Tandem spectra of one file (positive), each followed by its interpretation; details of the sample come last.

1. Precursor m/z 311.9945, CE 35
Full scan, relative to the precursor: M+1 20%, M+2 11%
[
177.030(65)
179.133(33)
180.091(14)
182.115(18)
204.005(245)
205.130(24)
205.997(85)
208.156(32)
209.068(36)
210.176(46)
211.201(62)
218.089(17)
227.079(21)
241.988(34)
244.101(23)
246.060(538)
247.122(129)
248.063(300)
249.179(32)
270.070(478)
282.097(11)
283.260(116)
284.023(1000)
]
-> Reads as inorganic or metal-containing ion. This scan alone may not settle the call. Retention 4.8 min.

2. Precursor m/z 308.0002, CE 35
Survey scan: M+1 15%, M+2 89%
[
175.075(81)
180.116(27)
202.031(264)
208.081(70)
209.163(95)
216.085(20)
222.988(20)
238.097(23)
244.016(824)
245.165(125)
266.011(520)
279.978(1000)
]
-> Reads as inorganic or metal-containing ion. This scan alone may not settle the call. Retention 4.8 min.

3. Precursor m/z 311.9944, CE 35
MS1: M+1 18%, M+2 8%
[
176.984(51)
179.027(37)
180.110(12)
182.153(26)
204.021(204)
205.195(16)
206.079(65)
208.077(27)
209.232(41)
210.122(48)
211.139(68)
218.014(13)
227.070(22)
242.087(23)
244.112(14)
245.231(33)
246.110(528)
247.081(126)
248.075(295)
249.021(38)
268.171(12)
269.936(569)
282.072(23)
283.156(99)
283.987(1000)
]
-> Reads as inorganic or metal-containing ion. This scan alone may not settle the call. Retention 4.8 min.

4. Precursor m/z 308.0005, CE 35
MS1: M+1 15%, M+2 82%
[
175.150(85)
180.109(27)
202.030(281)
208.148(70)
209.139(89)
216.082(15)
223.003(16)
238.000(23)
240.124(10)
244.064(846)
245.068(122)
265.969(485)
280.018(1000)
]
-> Reads as inorganic or metal-containing ion. This scan alone may not settle the call. Retention 4.8 min.

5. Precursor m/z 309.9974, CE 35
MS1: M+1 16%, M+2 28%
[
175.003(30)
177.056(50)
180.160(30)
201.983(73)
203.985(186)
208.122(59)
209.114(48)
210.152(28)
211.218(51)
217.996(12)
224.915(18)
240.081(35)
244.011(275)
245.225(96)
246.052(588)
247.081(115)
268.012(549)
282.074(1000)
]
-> Reads as inorganic or metal-containing ion. This scan alone may not settle the call. Retention 4.8 min.

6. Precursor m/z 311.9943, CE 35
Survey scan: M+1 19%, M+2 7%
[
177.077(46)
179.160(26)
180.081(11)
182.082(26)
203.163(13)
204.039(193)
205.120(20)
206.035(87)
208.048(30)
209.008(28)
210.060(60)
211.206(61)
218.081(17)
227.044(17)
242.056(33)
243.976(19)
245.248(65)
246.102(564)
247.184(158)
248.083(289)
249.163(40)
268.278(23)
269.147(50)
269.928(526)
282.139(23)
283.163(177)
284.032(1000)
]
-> Reads as inorganic or metal-containing ion. This scan alone may not settle the call. Retention 4.8 min.

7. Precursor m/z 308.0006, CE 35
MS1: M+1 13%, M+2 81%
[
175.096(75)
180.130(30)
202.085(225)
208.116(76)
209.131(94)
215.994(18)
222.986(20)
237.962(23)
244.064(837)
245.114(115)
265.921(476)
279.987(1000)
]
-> Reads as inorganic or metal-containing ion. This scan alone may not settle the call. Retention 4.8 min.

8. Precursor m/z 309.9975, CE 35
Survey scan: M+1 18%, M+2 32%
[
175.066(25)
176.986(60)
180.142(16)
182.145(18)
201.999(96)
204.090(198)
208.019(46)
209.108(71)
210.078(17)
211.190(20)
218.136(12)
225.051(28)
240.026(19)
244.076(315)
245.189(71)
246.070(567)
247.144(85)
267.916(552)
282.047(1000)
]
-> Reads as inorganic or metal-containing ion. This scan alone may not settle the call. Retention 4.8 min.

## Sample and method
Species named by the depositors: Brassica oleracea var. capitata
MS platform: LTQ-FT (Thermo Fisher Scientific)
Sample: cultivar: Satsukiou; tissue: leaf; organism: Brassica oleracea var. capitata
Project: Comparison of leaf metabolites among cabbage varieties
